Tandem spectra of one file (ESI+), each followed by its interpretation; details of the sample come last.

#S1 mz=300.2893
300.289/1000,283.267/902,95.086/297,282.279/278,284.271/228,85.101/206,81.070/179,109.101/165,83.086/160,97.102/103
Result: The ion is C18H38NO2+. RT 333 s.
Peaks:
  81.070: C6H9+
  83.086: C6H11+
  85.101: C6H13+
  95.086: C7H11+
  97.102: C7H13+
  109.101: C8H13+
  282.279: C18H36NO+
  300.289: C18H38NO2+ (precursor)

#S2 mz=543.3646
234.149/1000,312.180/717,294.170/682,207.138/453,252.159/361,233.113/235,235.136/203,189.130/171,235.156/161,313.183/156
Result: Ion formula probably C28H51N2O8+. RT 330 s.
Peaks:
  207.138: C13H19O2+
  233.113: C9H17N2O5+
  234.149: C14H20NO2+
  235.136: C17H17N+•
  235.156: C14H21NO2+•
  252.159: C14H22NO3+
  294.170: C16H24NO4+
  312.180: C16H26NO5+

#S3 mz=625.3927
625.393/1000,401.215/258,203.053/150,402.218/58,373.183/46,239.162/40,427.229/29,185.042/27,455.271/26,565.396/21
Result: C32H58NaO10+; most likely C32H58O10 as [M+Na]+. No structure assigned. RT 335 s.
Peaks:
  185.042: C6H10NaO5+
  203.053: C6H12NaO6+
  239.162: C12H24NaO3+
  373.183: C16H30NaO8+
  401.215: C18H34NaO8+
  427.229: C20H36NaO8+
  565.396: C29H57O10+
  625.393: C32H58NaO10+ (precursor)

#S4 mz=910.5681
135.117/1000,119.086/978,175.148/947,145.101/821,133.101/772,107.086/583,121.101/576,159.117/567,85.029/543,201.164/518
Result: C52H80NO12+; most likely C52H76O12 as [M+NH4]+. No structure assigned. RT 326 s.
Peaks:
  85.029: C4H5O2+
  107.086: C8H11+
  119.086: C9H11+
  121.101: C9H13+
  133.101: C10H13+
  135.117: C10H15+
  145.101: C11H13+
  159.117: C12H15+
  175.148: C13H19+
  201.164: C15H21+

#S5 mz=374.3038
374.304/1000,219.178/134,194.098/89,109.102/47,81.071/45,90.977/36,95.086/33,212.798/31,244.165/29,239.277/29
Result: Ion formula probably C24H40NO2+. A better scan would help confirm this. RT 336 s.

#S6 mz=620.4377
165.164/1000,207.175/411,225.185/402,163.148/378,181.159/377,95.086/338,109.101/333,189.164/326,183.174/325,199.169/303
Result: C32H62NO10+; most likely C32H58O10 as [M+NH4]+. No structure assigned. Another ion of the same compound would help confirm this. RT 335 s.
Peaks:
  95.086: C7H11+
  109.101: C8H13+
  163.148: C12H19+
  165.164: C12H21+
  181.159: C12H21O+
  183.174: C12H23O+
  189.164: C14H21+
  199.169: C12H23O2+
  207.175: C14H23O+
  225.185: C14H25O2+

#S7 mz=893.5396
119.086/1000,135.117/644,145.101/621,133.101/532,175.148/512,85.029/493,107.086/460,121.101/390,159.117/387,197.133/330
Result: Ion formula probably C52H77O12+. RT 325 s.
Peaks:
  85.029: C4H5O2+
  107.086: C8H11+
  119.086: C9H11+
  121.101: C9H13+
  133.101: C10H13+
  135.117: C10H15+
  145.101: C11H13+
  159.117: C12H15+
  175.148: C13H19+
  197.133: C15H17+

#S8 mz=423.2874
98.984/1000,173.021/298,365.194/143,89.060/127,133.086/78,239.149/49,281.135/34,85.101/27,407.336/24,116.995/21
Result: C21H44O6P+; most likely C21H43O6P as [M+H]+. No structure assigned. RT 328 s.
Peaks:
  98.984: H4O4P+
  173.021: C3H10O6P+

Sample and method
Species: Zea mays with Bacillus subtilis
Acquired on: Q-Exactive
Preparation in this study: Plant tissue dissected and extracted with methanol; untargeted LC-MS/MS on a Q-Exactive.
Material: corn plant tissue
Extract: methanol
Treatment: Bacillus subtilis inoculation
Data set: Corn-Bacillus Interaction V
Tags: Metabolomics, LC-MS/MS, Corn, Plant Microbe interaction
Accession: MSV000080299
